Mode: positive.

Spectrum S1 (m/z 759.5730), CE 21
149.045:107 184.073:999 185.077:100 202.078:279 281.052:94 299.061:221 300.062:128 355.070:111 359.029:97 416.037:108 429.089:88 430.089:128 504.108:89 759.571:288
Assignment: Probably PC 34:2, C42H80NO8P, as [M+H]+. The selected precursor is its M+1 isotope peak. (p = 0.84) The spectrum may be mixed. Eluted at 22.4 min.

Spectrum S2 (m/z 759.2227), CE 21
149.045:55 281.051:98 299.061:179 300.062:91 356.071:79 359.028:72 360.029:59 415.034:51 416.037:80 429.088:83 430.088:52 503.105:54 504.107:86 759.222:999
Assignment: Formula: undetermined. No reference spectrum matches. Eluted at 22.9 min.

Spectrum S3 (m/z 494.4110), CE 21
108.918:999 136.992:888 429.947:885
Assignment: Ion formula probably C30H54NO4+. The selected precursor is its M+2 isotope peak. Eluted at 23.0 min.

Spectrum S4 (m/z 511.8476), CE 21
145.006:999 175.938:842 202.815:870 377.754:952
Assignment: Reads as inorganic or metal-containing ion. (p = 0.65). Eluted at 23.5 min.

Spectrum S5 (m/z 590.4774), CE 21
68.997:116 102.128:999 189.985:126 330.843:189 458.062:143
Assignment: Ranked ion formulas (unconfirmed): C36H64NO5+ 0.63. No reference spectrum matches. The spectrum may be mixed. Eluted at 21.1 min.

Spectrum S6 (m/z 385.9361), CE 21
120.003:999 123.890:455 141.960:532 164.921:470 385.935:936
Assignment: Reads as inorganic or metal-containing ion. (p = 0.65) The spectrum may be mixed. Eluted at 22.3 min.

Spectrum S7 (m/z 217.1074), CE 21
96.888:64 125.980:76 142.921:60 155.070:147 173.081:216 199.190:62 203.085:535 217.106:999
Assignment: Formula: undetermined. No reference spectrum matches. Eluted at 22.5 min.

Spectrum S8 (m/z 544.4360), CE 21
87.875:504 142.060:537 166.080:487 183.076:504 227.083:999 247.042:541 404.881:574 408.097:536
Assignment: Ion formula probably C34H58NO4+. A better scan would help confirm this. Eluted at 21.7 min.

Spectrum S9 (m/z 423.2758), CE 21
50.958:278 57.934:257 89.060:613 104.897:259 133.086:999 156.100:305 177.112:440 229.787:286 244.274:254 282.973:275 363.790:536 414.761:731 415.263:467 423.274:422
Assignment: Formula: undetermined. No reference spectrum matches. Eluted at 22.0 min.

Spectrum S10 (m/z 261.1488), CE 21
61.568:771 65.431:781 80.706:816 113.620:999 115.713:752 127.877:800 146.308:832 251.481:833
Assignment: Ion formula probably C16H21O3+. This ion alone may not settle the call. Much of the strong signal is not assigned to this ion. Eluted at 20.9 min.

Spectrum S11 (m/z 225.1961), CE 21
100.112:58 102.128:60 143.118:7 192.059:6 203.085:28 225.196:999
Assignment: Tentatively Dicyclohexylurea, O=C(NC1CCCCC1)NC1CCCCC1 (C13H24N2O, [M+H]+). (p = 0.53). Eluted at 21.0 min.
Possible structures for C13H24N2O [M+H]+ (probability): Dicyclohexylurea, O=C(NC1CCCCC1)NC1CCCCC1 (0.53) | something else (0.47)
Fragment ions: 100.112 = C6H14N+ loss of C7H11NO | 102.128 = C6H16N+ loss of C7H9NO | 143.118 = C7H15N2O+ loss of C6H10 | 225.196 = C13H25N2O+ precursor

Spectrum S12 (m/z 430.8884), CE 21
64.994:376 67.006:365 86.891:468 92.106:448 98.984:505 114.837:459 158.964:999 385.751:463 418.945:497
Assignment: Reads as inorganic or metal-containing ion. (p = 0.65) The spectrum may be mixed. Eluted at 23.4 min.

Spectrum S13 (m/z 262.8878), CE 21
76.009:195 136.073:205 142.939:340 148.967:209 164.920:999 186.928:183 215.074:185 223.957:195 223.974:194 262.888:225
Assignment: Reads as inorganic or metal-containing ion. (p = 0.65). Eluted at 22.6 min.

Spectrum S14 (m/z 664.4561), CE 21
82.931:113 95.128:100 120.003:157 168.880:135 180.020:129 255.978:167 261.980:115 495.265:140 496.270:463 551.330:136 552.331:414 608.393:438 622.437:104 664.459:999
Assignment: Ion formula probably C42H64O4P+. The selected precursor is its M+1 isotope peak. The spectrum may be mixed. Eluted at 22.1 min.

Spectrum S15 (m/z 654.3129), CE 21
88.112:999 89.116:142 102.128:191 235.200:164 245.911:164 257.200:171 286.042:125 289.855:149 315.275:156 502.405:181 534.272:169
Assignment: Formula: undetermined. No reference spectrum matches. Eluted at 21.2 min.

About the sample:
Organism or sample type: Homo sapiens; human cytomegalovirus
Mass spectrometer: Thermo Orbitrap Exploris 240
Run details: treatment: HCMV infection with phosphonoacetic acid; material: cultured primary fibroblast cells; dose: 100 ug/mL; method: positive mode, reversed phase C18; strain: primary human foreskin fibroblasts (HFF); time: 72 hours post infection
Dataset: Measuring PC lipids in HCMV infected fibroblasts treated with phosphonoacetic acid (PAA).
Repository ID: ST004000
